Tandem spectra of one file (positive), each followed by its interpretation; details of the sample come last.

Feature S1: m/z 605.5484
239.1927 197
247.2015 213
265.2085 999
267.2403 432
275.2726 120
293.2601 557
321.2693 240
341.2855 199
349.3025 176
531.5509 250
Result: Tentative composition C39H73O4+. This scan alone may not settle the call. RT = 56.8 min

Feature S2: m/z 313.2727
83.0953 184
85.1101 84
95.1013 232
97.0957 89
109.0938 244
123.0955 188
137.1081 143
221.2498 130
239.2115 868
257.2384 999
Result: Tentative composition C19H37O3+. This scan alone may not settle the call. Some main peaks are unassigned, so the spectrum may be mixed. RT = 56.8 min

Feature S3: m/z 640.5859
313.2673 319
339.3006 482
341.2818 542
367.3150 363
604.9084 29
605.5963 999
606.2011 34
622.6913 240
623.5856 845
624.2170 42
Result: Tentative composition C39H78NO5+. This scan alone may not settle the call. Some main peaks are unassigned, so the spectrum may be mixed. RT = 56.8 min

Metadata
Source: Homo sapiens
MS platform: LTQ Orbitrap Velos
Preparation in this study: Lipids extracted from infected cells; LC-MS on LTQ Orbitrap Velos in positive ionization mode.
Sample: strain: 2B4; time: 72 h post-infection; treatment: icSARS-CoV infection; dose: MOI 5; material: cells; method: lipidomics, positive ionization, LTQ Orbitrap Velos
Project: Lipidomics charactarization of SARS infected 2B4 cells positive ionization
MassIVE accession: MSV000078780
